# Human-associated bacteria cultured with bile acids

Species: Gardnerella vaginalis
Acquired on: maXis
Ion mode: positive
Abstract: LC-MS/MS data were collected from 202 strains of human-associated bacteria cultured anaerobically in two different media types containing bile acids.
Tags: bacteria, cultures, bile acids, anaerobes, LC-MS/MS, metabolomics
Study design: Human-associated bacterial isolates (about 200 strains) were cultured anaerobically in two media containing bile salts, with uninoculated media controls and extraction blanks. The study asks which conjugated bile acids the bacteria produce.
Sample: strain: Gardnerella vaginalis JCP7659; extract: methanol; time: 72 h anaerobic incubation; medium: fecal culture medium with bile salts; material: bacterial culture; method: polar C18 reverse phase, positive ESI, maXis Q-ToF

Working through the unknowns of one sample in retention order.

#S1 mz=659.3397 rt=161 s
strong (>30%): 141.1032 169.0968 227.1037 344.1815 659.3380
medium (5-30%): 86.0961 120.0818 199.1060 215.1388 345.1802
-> Likely formula C32H46N6O9 ([M+H]+, ion C32H47N6O9+). A better scan would help confirm this.
Chance of each structure for C32H46N6O9 [M+H]+: 0.21 CC(N)C(=O)N1CCCC1C(=O)NC(Cc1ccccc1)C(=O)N1CCCC1C(=O)NC(CCC(=O)O)C(=O)NC(C(=O)O)C(C)C (in silico) | 0.79 something else

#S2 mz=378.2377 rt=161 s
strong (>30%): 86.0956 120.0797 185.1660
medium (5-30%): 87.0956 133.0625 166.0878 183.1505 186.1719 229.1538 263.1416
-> Likely formula C20H31N3O4 ([M+H]+, ion C20H32N3O4+).

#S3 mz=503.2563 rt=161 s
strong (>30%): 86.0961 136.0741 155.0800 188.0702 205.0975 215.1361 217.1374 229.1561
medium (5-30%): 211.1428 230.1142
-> Low-mass fragments fit 86.0961 C5H12N+. Possible markers: 86.0961 (leucine or isoleucine immonium). Formula: undetermined. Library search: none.

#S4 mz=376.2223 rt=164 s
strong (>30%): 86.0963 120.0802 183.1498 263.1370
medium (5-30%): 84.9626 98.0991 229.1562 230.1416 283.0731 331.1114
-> Tentative composition C20H30N3O4+.

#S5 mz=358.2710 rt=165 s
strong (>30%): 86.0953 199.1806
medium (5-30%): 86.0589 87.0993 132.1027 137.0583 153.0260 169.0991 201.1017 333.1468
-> Ion formula C18H36N3O4+; adduct and structure open. A better scan would help confirm this.

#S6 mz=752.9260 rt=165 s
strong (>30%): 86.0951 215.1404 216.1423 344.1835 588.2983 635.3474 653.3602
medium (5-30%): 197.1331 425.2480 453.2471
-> Formula: undetermined. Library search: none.

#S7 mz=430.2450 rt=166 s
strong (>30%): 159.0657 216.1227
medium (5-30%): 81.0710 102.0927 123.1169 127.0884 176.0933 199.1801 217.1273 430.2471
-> Tentative composition C21H36NO8+. A better scan would help confirm this.

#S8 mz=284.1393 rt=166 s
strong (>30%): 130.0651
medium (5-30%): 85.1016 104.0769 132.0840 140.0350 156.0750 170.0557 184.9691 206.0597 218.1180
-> Tentatively cyclo(L-Trp-L-Pro), O=C1NC(Cc2c[nH]c3ccccc23)C(=O)N2CCCC12 or a related isomer (C16H17N3O2, [M+H]+).
Chance of each structure for C16H17N3O2 [M+H]+: 0.36 cyclo(L-Trp-L-Pro), O=C1NC(Cc2c[nH]c3ccccc23)C(=O)N2CCCC12 | 0.64 something else

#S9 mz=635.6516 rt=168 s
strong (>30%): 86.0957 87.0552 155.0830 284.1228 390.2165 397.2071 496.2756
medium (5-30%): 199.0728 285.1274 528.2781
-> Low-mass fragments fit 87.0552 C3H7N2O+, 86.0957 C5H12N+. Possible markers: 86.0957 (leucine or isoleucine immonium). Formula: undetermined. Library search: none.

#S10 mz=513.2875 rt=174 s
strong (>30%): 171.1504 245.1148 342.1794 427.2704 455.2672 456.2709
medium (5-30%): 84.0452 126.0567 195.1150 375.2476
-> Low-mass fragments fit 84.0452 C4H6NO+. Possible markers: 84.0452 (glutamate or glutamine fragment). Formula: undetermined. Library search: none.

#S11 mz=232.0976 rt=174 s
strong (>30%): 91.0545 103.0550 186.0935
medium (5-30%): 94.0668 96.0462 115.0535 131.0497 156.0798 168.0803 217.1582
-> Mass differences fit CH2O2 + H2O to 168.0803, C5H7NO3 to 103.0550. Likely formula C13H13NO3 ([M+H]+, ion C13H14NO3+).

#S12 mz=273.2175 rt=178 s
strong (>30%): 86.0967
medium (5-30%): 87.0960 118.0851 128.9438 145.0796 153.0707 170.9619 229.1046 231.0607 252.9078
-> Tentative composition C14H29N2O3+. Likely class: Carboxylic acids and derivatives.
Chance of each structure for C14H28N2O3 [M+H]+: 0.14 CC(C)CC(N)C(=O)NC(C(=O)OC(C)C)C(C)C | 0.86 something else

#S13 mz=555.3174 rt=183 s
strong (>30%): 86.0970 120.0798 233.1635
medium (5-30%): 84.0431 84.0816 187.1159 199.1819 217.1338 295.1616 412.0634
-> Tentative composition C30H43N4O6+.

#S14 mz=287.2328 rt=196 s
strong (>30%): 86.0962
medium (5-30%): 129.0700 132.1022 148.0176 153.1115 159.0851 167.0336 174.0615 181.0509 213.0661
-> Tentative composition C15H31N2O3+.
Chance of each structure for C15H30N2O3 [M+H]+: 0.10 CCC(C)C(NC(=O)NC(C)CCCC(C)C)C(=O)O | 0.09 4-methyl-2-(octan-2-ylcarbamoylamino)pentanoic acid, CCCCCCC(C)NC(=O)NC(CC(C)C)C(=O)O | 0.09 4-methyl-2-(octylcarbamoylamino)pentanoic acid, CCCCCCCCNC(=O)NC(CC(C)C)C(=O)O | 0.72 something else

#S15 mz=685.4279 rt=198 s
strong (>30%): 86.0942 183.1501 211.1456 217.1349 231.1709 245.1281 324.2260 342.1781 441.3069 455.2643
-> Tentative composition C36H57N6O7+.
Chance of each structure for C36H56N6O7 [M+H]+: 0.14 CCC(C)C(NC(=O)C(NC(=O)C1CCCN1C(=O)C(Cc1ccccc1)NC(=O)C1CCCN1)C(C)CC)C(=O)NC(C(=O)O)C(C)C | 0.04 CCC(C)C(N)C(=O)N1CCCC1C(=O)NC(Cc1ccccc1)C(=O)N1CCCC1C(=O)NC(CC(C)C)C(=O)NC(C(=O)O)C(C)C (in silico) | 0.82 something else

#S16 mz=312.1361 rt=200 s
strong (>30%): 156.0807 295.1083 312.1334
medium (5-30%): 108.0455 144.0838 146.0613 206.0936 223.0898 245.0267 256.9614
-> Mass differences fit NH3 to 295.1083. Ion formula C17H18N3O3+; adduct and structure open. A better scan would help confirm this.

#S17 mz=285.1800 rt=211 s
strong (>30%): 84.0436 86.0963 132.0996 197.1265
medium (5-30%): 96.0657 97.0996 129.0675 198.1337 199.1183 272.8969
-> Tentative composition C14H25N2O4+. A better scan would help confirm this.

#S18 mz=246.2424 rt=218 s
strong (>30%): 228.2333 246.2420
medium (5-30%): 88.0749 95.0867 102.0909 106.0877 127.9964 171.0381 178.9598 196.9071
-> Ion formula C14H32NO2+; adduct and structure open.

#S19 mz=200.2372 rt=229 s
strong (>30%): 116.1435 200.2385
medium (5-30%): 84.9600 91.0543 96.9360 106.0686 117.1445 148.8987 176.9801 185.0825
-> Tentative composition C13H30N+.

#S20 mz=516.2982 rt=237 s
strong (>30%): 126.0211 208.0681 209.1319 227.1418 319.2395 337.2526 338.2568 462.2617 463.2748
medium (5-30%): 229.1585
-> Tentatively Taurocholic acid, CC(CCC(=O)NCCS(=O)(=O)O)C1CCC2C3C(O)CC4CC(O)CCC4(C)C3CC(O)C12C or a related isomer (C26H45NO7S, [M+H]+).
Chance of each structure for C26H45NO7S [M+H]+: 0.07 taurohyocholic acid, CC(CCC(=O)NCCS(=O)(=O)O)C1CCC2C3C(O)C(O)C4CC(O)CCC4(C)C3CCC12C | 0.06 Taurocholic acid, CC(CCC(=O)NCCS(=O)(=O)O)C1CCC2C3C(O)CC4CC(O)CCC4(C)C3CC(O)C12C | 0.04 CC(CCC(=O)NCCS(=O)(=O)O)C1CCC2C3(O)CCC4CC(O)CCC4(C)C3CC(O)C12C | 0.83 something else

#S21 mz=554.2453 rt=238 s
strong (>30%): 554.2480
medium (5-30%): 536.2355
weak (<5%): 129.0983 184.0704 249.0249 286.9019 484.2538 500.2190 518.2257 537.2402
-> Mass differences fit H2O to 536.2355, 2 H2O to 518.2257. Formula candidates: C22H47NNaO7P2S+ (score 0.09, explains 71%). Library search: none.

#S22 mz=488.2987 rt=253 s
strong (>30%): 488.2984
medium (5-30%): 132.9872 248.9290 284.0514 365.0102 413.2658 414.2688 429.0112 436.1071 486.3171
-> Mass differences fit C2H5NO2 to 413.2658. Tentatively glycocholic acid, CC(CCC(=O)NCC(=O)O)C1CCC2C3C(O)CC4CC(O)CCC4(C)C3CC(O)C12C or a related isomer (C26H43NO6, [M+Na]+).

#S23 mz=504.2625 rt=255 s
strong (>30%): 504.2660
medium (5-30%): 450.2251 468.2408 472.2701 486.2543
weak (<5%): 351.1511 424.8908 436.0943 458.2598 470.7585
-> Mass differences fit 2 H2O to 468.2408. Formula: undetermined. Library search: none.

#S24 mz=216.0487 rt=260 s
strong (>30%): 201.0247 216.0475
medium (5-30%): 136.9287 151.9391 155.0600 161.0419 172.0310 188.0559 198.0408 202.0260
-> Likely formula C12H9NOS ([M+H]+, ion C12H10NOS+). A better scan would help confirm this.

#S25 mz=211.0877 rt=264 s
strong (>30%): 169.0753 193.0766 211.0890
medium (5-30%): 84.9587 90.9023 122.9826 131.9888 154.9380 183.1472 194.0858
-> Mass differences fit H2O to 193.0766. Formula: undetermined. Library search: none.

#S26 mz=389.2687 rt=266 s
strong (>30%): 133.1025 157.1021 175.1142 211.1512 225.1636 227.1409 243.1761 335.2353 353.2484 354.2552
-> Mass differences fit 2 H2O to 353.2484, 3 H2O to 335.2353. Ion formula C24H37O4+; adduct and structure open.

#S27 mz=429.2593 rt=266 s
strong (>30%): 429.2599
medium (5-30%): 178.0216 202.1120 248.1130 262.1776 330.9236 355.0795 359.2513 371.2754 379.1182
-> Tentative composition C24H38NaO5+. A better scan would help confirm this.

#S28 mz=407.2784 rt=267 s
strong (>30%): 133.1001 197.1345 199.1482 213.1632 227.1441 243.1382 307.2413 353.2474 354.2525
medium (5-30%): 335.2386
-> Mass differences fit 3 H2O to 353.2474. [M+H]+ of C24H38O5, probably 3-alpha-7-beta-12-keto, CC(CCC(=O)O)C1CCC2C3C(O)CC4CC(O)CCC4(C)C3CC(=O)C12C.

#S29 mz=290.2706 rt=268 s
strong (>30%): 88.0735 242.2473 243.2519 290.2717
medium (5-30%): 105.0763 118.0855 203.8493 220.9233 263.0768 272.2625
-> Formula: undetermined. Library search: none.

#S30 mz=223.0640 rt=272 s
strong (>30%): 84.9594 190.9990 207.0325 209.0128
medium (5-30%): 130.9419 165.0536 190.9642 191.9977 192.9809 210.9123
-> Tentative composition C9H19S3+. A better scan would help confirm this. Some main peaks are unassigned, so the spectrum may be mixed.

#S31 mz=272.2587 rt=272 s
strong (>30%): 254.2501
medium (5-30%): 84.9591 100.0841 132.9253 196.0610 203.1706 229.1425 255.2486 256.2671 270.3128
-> Tentative composition C16H34NO2+. Some main peaks are unassigned, so the spectrum may be mixed.

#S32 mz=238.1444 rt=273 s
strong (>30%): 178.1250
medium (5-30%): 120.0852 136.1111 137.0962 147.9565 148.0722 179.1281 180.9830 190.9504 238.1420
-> Tentative composition C13H20NO3+. Some main peaks are unassigned, so the spectrum may be mixed.

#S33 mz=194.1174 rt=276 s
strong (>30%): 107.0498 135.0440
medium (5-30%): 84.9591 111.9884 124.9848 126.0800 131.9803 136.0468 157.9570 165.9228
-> Mass differences fit C3H9N to 135.0440. Ion formula C11H16NO2+; adduct and structure open. A better scan would help confirm this.

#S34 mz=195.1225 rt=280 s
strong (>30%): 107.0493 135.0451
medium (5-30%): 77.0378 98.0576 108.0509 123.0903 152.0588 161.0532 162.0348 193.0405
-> Formula: undetermined. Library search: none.
